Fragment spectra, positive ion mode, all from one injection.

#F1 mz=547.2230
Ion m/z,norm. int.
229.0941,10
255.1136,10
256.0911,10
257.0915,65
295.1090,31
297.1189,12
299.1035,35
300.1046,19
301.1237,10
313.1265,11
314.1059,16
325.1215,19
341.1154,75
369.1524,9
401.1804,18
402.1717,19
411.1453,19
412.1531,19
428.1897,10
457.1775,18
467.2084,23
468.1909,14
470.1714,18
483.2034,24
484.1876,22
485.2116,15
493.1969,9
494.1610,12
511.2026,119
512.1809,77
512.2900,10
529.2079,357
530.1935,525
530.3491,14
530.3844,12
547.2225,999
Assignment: Losses from the precursor: NH3 to 530.1935, 2 H2O to 511.2026. It comes off at 0.4 min.

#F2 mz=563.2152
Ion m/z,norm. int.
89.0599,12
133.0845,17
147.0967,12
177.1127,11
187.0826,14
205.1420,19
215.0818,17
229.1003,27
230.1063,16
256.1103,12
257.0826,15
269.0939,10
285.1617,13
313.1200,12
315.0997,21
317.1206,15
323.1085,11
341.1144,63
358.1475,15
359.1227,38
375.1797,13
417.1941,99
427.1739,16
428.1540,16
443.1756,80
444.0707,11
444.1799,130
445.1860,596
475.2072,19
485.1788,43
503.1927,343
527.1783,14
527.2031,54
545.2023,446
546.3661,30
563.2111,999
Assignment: Candidate ion formulas, none certain: C26H32FN4O9+ (score 0.18, explains 92%); C24H36N4NaO8S+ (score 0.09, explains 92%). Losses from the precursor: H2O to 545.2023, C2H4O2 to 503.1927. It comes off at 0.4 min.

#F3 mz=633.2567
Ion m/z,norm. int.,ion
112.8948,8,
114.8927,8,
133.0815,6,
191.1207,7,
243.1088,7,
246.9539,9,
255.1148,18,
257.1261,7,
283.1118,24,
285.1297,11,C9H21N2O8+
292.8694,7,
299.1383,104,C17H19N2O3+
300.1421,22,
301.1168,90,C16H17N2O4+
303.1335,21,C16H19N2O4+
315.1361,25,
319.1309,11,
333.1446,135,C17H21N2O5+
427.1549,16,C27H23O5+
429.1651,11,C22H25N2O7+
468.9376,15,
469.2331,7,C26H33N2O6+
492.8032,11,
492.9582,10,
515.2111,12,C25H31N4O8+
515.2390,8,
550.8497,8,
572.2155,7,
573.1646,10,
573.2778,8,
597.2233,17,
615.2485,44,
616.2471,20,
633.2584,999,precursor
Assignment: Ion C33H37N4O9+, likely [M+H]+ of C33H36N4O9; structure open. Class: Tetrapyrroles and derivatives. (p = 0.90). It comes off at 0.4 min.

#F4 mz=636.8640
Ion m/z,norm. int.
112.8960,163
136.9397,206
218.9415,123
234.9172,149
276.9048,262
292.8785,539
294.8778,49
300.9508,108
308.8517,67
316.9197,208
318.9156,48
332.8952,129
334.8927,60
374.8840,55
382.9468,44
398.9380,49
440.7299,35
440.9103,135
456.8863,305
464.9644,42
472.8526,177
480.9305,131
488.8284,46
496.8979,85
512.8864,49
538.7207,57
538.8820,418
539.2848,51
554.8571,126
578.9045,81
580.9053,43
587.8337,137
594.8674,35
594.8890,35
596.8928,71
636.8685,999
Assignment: Likely inorganic or metal-containing ion. (p = 0.80). It comes off at 0.4 min.

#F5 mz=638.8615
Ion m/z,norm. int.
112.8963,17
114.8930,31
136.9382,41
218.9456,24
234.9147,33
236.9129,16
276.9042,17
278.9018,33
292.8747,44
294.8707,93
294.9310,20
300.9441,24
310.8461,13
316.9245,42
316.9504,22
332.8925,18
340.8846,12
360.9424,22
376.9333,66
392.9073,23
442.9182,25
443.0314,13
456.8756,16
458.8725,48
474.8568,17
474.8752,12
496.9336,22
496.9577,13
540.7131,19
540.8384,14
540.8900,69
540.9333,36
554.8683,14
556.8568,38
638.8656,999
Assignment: Likely inorganic or metal-containing ion. (p = 0.80). It comes off at 0.4 min.

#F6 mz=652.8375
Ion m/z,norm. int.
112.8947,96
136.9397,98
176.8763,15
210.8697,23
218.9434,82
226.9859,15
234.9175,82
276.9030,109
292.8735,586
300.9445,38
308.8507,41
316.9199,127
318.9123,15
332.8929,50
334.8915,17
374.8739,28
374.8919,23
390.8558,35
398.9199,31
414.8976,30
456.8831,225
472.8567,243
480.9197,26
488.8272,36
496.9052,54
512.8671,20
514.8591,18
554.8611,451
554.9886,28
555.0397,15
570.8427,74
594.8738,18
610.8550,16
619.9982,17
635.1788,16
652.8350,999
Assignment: Likely inorganic or metal-containing ion. (p = 0.80). It comes off at 0.4 min.

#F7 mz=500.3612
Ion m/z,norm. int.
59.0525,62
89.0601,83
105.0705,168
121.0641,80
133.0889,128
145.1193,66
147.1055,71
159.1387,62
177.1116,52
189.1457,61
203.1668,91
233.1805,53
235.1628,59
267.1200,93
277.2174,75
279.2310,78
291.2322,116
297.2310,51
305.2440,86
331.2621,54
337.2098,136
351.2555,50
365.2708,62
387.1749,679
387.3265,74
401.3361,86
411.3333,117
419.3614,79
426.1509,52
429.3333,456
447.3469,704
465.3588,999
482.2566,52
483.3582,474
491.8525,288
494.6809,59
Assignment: Fragments with one fitting formula: 159.1387 C9H19O2+, 105.0705 C8H9+, 89.0601 C4H9O2+. It comes off at 0.5 min.

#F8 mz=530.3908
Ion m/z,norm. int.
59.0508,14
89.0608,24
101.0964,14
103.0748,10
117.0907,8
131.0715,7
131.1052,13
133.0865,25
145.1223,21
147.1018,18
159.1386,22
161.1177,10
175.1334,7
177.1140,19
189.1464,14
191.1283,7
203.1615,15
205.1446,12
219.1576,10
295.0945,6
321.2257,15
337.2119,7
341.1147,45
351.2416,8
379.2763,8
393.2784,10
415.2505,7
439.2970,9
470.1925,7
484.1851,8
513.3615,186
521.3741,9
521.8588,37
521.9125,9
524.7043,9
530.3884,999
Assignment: Losses from the precursor: NH3 to 513.3615. Fragments with one fitting formula: 161.1177 C8H17O3+, 159.1386 C9H19O2+, 147.1018 C7H15O3+, 133.0865 C6H13O3+, 101.0964 C6H13O+. It comes off at 0.5 min.

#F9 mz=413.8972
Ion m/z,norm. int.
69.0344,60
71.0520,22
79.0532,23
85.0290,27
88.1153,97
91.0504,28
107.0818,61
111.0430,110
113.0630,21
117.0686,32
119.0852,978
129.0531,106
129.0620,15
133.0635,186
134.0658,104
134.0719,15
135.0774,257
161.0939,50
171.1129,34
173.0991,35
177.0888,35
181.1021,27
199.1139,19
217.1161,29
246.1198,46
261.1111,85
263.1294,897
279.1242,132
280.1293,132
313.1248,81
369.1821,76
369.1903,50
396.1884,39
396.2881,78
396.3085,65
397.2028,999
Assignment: Fragments with one fitting formula: 119.0852 C9H11+, 69.0344 C4H5O+. It comes off at 0.8 min.

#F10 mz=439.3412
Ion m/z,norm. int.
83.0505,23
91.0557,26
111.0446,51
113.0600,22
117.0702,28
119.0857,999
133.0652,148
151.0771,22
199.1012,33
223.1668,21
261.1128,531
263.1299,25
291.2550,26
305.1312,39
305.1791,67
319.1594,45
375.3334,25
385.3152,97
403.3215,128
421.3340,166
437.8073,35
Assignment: Fragments with one fitting formula: 119.0857 C9H11+, 111.0446 C6H7O2+. It comes off at 0.9 min.

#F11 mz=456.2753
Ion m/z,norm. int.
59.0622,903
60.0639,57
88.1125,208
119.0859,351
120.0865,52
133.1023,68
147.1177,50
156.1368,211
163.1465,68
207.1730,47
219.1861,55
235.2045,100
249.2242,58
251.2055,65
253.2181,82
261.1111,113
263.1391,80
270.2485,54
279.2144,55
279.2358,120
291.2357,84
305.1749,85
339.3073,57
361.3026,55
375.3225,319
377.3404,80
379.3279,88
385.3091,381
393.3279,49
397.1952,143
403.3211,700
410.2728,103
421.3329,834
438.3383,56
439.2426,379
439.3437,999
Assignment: Fragments with one fitting formula: 119.0859 C9H11+, 88.1125 C5H14N+. It comes off at 1.0 min.

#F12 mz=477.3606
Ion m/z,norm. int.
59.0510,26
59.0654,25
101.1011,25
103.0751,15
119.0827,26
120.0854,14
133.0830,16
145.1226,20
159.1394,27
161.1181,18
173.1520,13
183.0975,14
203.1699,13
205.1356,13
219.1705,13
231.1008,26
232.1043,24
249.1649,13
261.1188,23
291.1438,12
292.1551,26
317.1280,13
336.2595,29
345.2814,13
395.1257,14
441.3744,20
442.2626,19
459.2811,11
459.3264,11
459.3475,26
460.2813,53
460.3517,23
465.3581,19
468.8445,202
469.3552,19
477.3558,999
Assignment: Losses from the precursor: H2O to 459.3475. Fragments with one fitting formula: 161.1181 C8H17O3+, 145.1226 C8H17O2+. It comes off at 1.0 min.

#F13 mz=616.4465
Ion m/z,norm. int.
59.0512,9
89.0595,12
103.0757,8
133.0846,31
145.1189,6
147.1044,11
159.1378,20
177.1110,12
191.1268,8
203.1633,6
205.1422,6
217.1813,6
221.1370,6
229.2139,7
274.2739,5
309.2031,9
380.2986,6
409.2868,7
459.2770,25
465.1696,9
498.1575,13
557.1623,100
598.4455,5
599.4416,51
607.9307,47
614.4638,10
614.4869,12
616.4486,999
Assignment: Fragments with one fitting formula: 103.0757 C5H11O2+, 89.0595 C4H9O2+. It comes off at 1.1 min.

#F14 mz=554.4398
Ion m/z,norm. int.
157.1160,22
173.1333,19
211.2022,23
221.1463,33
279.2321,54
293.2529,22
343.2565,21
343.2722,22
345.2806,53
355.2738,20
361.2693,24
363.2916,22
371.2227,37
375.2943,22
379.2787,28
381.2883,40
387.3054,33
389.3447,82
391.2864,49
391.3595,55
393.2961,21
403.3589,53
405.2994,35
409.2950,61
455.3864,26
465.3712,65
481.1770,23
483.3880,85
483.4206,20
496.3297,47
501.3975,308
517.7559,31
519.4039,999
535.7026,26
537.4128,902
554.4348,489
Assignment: Losses from the precursor: NH3 to 537.4128, H2O + NH3 to 519.4039. It comes off at 1.2 min.

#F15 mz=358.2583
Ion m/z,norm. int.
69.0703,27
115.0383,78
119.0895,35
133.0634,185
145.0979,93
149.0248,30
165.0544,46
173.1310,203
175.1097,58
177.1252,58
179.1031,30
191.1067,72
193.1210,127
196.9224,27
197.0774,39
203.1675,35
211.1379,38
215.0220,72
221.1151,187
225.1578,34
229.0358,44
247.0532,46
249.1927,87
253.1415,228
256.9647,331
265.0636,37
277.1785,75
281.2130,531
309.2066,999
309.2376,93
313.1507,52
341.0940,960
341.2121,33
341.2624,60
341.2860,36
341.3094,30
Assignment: Best ion formula, uncertain: C19H36NO5+. This spectrum alone may not be enough to confirm it. It comes off at 1.3 min.

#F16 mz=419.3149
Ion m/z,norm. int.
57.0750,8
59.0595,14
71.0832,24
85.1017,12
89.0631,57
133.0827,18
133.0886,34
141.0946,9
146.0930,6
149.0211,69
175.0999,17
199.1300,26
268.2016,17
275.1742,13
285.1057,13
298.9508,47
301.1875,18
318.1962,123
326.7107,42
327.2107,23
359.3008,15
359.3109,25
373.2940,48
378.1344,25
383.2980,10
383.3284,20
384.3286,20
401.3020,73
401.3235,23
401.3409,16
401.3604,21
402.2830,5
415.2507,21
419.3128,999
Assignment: Best ion formula, uncertain: C26H43O4+. This spectrum alone may not be enough to confirm it. It comes off at 1.3 min.

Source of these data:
Source: Homo sapiens
Method: positive mode QTOF
Clinical group: fatty liver disease (NAFLD)
Time: 1 month
Material: serum
Treatment: subcutaneous leptin
Study: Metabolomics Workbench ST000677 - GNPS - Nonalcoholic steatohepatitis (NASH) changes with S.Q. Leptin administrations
Keywords: Metabolomics Workbench, ST000677, MS analysis
